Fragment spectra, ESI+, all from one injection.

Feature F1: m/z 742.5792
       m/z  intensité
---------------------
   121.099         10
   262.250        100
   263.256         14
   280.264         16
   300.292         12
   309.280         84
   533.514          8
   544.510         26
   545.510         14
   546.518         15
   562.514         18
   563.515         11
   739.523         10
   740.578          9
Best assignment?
Composition C42H80NO9+; not identified further. A better scan would help confirm this. RT = 652 s

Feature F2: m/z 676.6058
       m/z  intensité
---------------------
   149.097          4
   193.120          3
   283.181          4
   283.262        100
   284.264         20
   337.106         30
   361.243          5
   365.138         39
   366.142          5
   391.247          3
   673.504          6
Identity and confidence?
Likely CCCCCCCCCCCCCCCC(=O)OCCOCCOCCOCCOCCOCCCCCCCCCCCCC or a close isomer (C39H78O7, [M+NH4]+). RT = 652 s.
Chance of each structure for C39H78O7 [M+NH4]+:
  CCCCCCCCCCCCCCCC(=O)OCCOCCOCCOCCOCCOCCCCCCCCCCCCC: 0.70
  none of these: 0.30
Annotated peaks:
  283.262: C18H35O2+

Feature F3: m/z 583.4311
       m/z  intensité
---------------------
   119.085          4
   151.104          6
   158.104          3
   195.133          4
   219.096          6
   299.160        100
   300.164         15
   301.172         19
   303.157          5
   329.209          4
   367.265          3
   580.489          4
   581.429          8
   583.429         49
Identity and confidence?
Ion formula probably C37H59O5+. A better scan would help confirm this. Some main peaks are unassigned, so the spectrum may be mixed. RT = 653 s

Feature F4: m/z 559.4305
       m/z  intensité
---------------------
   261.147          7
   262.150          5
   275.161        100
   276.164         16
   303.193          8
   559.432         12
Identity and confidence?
Ion formula probably C33H60NaO5+. RT = 654 s.
Annotated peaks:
  275.161: C15H24NaO3+
  559.432: C33H60NaO5+ (precursor)

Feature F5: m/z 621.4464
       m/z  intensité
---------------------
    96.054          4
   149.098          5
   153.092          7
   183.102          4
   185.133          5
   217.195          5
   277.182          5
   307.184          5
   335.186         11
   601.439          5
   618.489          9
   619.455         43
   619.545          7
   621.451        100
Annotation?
Ion formula probably C38H62NaO5+. This ion alone may not settle the call. RT = 657 s

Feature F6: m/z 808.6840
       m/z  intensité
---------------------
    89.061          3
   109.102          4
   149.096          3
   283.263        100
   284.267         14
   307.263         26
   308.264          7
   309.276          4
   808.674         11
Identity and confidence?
Likely CCCCCCCCCCCCCCCC(=O)OCCOCCOCCOCCOCCOCCOCCOCCOCCCCCCCCCCCCC or a close isomer (C45H90O10, [M+NH4]+). RT = 657 s.
Chance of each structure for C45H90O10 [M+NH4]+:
  CCCCCCCCCCCCCCCC(=O)OCCOCCOCCOCCOCCOCCOCCOCCOCCCCCCCCCCCCC: 0.71
  none of these: 0.29
Annotated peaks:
  283.263: C18H35O2+
  307.263: C20H35O2+

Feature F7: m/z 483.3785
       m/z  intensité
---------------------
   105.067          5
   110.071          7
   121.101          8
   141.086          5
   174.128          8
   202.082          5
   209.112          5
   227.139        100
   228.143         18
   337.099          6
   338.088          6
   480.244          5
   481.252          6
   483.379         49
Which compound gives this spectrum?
Low-mass fragments fit 174.128 C12H16N+, 121.101 C9H13+. Formula candidates: C27H51N2O5+, score 0.14. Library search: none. RT = 658 s

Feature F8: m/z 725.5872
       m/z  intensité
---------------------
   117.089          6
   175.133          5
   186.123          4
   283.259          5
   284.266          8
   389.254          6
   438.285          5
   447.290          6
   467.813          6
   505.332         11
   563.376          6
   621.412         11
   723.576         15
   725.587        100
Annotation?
Ion formula probably C41H82NaO8+. This ion alone may not settle the call. RT = 658 s

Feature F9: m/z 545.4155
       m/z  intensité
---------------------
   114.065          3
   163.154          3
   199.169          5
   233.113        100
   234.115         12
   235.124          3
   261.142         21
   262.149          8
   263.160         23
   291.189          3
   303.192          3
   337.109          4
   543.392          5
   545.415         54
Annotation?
Ion C32H58NaO5+, likely [M+Na]+ of C32H58O5; structure open. A better scan would help confirm this. RT = 660 s.
Annotated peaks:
  199.169: C12H23O2+
  233.113: C12H18NaO3+
  263.160: C14H24NaO3+
  545.415: C32H58NaO5+ (precursor)

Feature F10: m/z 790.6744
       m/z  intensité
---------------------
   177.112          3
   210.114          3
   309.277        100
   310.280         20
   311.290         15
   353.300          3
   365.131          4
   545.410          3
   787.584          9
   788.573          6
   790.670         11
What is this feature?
Ion formula probably C45H92NO9+. RT = 660 s.
Chance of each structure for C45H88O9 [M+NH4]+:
  CCCCCCCCC=CCCCCCCCC(=O)OCCOCCOCCOCCOCCOCCOCCOCCCCCCCCCCCCC (in silico): 0.13
  none of these: 0.87
Annotated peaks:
  309.277: C20H37O2+
  790.670: C45H92NO9+ (precursor)

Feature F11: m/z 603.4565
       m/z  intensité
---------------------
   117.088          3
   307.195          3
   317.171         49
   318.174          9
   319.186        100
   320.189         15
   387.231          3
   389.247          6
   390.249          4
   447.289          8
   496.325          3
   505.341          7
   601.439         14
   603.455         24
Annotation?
Ion formula probably C35H64NaO6+. RT = 662 s.
Chance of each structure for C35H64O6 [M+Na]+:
  Giganin, CCCCCCCCCCCCCCC(O)C(O)CCC=CCCC(O)CCCCCC(O)CC1=CC(C)OC1=O: 0.10
  Murisolin, CCCCCCCCCCCCC(O)C1CCC(C(O)CCCCCCCCCCC(O)CC2=CC(C)OC2=O)O1: 0.05
  CCCCCCCCCCCCCCC(O)C1CC(O)C(CCCCCCCCCC(O)CC2=CC(C)OC2=O)O1: 0.04
  Corossoline, CCCCCCCCCCCCC(O)C1CCC(C(O)CCCCC(O)CCCCCCCC2=CC(C)OC2=O)O1: 0.04
  Longifolicin, CCCCCCCCCCCCCCC(O)C1CCC(C(O)CCC(O)CCCCCCCC2=CC(C)OC2=O)O1: 0.03
  none of these: 0.74
Annotated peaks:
  317.171: C17H26NaO4+
  319.186: C17H28NaO4+
  603.455: C35H64NaO6+ (precursor)

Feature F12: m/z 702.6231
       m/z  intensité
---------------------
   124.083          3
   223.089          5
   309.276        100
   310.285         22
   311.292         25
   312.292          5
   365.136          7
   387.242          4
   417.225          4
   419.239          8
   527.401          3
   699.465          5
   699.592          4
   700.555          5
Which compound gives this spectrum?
Ion formula probably C41H84NO7+. RT = 664 s.
Annotated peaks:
  309.276: C20H37O2+
  311.292: C20H39O2+

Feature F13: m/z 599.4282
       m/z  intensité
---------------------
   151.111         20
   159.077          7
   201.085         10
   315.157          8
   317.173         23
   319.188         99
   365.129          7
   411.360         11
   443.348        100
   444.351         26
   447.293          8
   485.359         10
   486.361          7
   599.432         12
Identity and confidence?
Ion formula probably C37H59O6+. A better scan would help confirm this. RT = 665 s.
Chance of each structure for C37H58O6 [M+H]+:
  Hericenone G, CCCCCCCCCCCCCCCCCC(=O)OCc1cc(OC)c2c(c1C=O)OC(C)(CC(=O)C=C(C)C)CC2: 0.24
  Hericenone D, CCCCCCCCCCCCCCCCCC(=O)OCc1cc(OC)c(CC=C(C)CC(=O)C=C(C)C)c(O)c1C=O: 0.20
  none of these: 0.56
Annotated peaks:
  151.111: C10H15O+
  315.157: C19H23O4+
  317.173: C19H25O4+
  319.188: C19H27O4+
  411.360: C29H47O+ loss of C8H12O5
  443.348: C29H47O3+ loss of C8H12O3
  485.359: C31H49O4+ loss of C6H10O2
  599.432: C37H59O6+ (precursor)

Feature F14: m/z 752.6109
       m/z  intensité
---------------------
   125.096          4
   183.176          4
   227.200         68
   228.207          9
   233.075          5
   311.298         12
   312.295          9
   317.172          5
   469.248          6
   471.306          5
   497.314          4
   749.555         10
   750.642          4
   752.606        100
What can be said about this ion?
Low-mass fragments fit 125.096 C8H13O+. No formula scored well. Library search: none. RT = 667 s

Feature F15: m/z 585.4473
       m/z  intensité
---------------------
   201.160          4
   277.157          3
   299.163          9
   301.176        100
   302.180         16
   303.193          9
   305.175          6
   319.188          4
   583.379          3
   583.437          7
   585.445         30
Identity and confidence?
Ion formula probably C37H61O5+. A better scan would help confirm this. Some main peaks are unassigned, so the spectrum may be mixed. RT = 668 s

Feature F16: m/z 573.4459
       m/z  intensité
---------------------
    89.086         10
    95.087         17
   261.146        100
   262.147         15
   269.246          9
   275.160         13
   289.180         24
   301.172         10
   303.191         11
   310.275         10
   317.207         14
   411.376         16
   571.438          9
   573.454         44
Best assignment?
Ion formula probably C36H61O5+. A better scan would help confirm this. Some main peaks are unassigned, so the spectrum may be mixed. RT = 670 s

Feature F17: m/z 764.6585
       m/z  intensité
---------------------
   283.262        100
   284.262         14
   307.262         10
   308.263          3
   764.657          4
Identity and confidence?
Ion formula probably C43H90NO9+. RT = 671 s.
Chance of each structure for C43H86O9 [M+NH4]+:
  CCCCCCCCCCCCCCCC(=O)OCCOCCOCCOCCOCCOCCOCCOCCCCCCCCCCCCC: 0.48
  none of these: 0.52
Annotated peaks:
  283.262: C18H35O2+
  307.262: C20H35O2+
  764.657: C43H90NO9+ (precursor)

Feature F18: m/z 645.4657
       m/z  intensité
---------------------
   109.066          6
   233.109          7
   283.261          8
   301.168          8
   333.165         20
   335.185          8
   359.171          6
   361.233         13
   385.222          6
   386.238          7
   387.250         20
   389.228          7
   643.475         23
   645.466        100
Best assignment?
No formula scored well. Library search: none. RT = 671 s

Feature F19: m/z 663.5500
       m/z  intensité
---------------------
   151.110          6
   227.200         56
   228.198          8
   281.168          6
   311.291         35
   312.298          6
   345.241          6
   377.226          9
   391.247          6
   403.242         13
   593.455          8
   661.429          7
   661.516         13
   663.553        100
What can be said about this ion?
Ion formula probably C41H75O6+. A better scan would help confirm this. RT = 672 s

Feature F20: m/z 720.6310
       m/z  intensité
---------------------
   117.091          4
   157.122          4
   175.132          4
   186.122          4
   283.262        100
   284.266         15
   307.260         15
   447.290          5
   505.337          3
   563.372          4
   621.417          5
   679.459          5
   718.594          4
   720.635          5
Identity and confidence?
Tentatively CCCCCCCCCCCCCCCC(=O)OCCOCCOCCOCCOCCOCCOCCCCCCCCCCCCC or a related isomer (C41H82O8, [M+NH4]+). RT = 672 s.
Chance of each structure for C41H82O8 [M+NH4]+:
  CCCCCCCCCCCCCCCC(=O)OCCOCCOCCOCCOCCOCCOCCCCCCCCCCCCC: 0.60
  none of these: 0.40
Annotated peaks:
  117.091: C6H13O2+
  157.122: C9H17O2+
  175.132: C9H19O3+
  283.262: C18H35O2+
  720.635: C41H86NO8+ (precursor)

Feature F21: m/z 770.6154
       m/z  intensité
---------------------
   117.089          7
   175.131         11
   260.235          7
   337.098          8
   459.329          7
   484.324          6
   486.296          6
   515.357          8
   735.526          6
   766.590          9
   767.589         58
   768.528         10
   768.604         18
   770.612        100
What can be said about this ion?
No formula scored well. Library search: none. RT = 673 s

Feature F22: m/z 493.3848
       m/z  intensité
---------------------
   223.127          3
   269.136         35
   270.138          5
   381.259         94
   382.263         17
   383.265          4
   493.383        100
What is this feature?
Ion C28H54NaO5+, likely [M+Na]+ of C28H54O5; structure open. RT = 674 s.
Chance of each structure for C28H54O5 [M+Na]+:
  2-ethylhexyl 6-[6-(2-ethylhexoxy)-6-oxohexoxy]hexanoate, CCCCC(CC)COC(=O)CCCCCOCCCCCC(=O)OCC(CC)CCCC: 0.21
  CCCCC(CC)COC(=O)CC(OCC(CC)CCCC)C(=O)OCC(CC)CCCC (in silico): 0.03
  none of these: 0.76
Annotated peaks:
  269.136: C12H22NaO5+
  381.259: C20H38NaO5+ loss of C8H16
  493.383: C28H54NaO5+ (precursor)

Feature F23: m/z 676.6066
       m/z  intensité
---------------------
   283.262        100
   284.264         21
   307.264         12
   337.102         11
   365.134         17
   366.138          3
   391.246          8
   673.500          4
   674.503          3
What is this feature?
Likely CCCCCCCCCCCCCCCC(=O)OCCOCCOCCOCCOCCOCCCCCCCCCCCCC or a close isomer (C39H78O7, [M+NH4]+). RT = 674 s.
Chance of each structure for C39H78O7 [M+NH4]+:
  CCCCCCCCCCCCCCCC(=O)OCCOCCOCCOCCOCCOCCCCCCCCCCCCC: 0.71
  none of these: 0.29
Annotated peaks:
  283.262: C18H35O2+
  307.264: C20H35O2+

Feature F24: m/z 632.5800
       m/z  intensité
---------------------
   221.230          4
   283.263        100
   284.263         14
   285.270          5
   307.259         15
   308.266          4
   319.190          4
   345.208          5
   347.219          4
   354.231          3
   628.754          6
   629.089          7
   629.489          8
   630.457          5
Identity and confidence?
Ion C37H78NO6+, likely [M+NH4]+ of C37H74O6; structure open. RT = 676 s.
Chance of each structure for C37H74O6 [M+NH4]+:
  CCCCCCCCCCCCCCCC(=O)OCCOCCOCCOCCOCCCCCCCCCCCCC: 0.30
  CCCCCCCCCCCCCCCCCCCCCCCCCCCCC(=O)OCCOCCOCCOCCO (in silico): 0.07
  none of these: 0.63
Annotated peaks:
  283.263: C18H35O2+

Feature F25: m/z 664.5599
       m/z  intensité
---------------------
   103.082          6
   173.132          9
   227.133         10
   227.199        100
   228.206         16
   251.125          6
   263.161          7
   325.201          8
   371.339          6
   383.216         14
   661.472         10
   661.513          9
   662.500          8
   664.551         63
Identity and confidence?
Low-mass fragments fit 173.132 C13H17+. No formula scored well. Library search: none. RT = 676 s

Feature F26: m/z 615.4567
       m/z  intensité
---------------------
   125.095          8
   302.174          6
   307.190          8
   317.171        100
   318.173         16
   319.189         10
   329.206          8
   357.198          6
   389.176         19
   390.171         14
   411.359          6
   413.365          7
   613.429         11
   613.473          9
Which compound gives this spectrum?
Ion formula probably C36H64NaO6+. A better scan would help confirm this. RT = 677 s.
Annotated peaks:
  125.095: C8H13O+
  307.190: C18H27O4+
  317.171: C17H26NaO4+
  319.189: C19H27O4+
  329.206: C19H30NaO3+
  411.359: C27H48NaO+

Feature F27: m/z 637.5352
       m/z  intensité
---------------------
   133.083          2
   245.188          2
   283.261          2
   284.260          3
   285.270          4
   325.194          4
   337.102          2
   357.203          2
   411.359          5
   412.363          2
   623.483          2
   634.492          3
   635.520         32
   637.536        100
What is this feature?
Ion formula probably C39H73O6+. A better scan would help confirm this. RT = 681 s

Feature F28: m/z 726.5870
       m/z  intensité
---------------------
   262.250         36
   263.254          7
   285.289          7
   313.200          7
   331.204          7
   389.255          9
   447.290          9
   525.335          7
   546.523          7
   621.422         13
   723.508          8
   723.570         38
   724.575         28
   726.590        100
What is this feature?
Ion formula probably C42H80NO8+. RT = 681 s

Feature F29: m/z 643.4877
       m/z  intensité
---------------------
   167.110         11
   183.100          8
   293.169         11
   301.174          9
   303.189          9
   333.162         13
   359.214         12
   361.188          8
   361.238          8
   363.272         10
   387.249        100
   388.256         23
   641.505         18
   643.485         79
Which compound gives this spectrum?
Ion formula probably C38H68NaO6+. RT = 681 s.
Annotated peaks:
  183.100: C10H15O3+
  361.238: C22H33O4+
  363.272: C19H39O6+
  387.249: C22H36NaO4+
  388.256: C22H37NaO4+•
  643.485: C38H68NaO6+ (precursor)

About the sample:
Organism or sample type: Homo sapiens
Mass spectrometer: maXis
Study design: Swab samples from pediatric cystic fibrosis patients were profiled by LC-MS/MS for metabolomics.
Method: maXis LC-MS/MS
Clinical group: pediatric cystic fibrosis
Project: Pediatric CF samples
Accession: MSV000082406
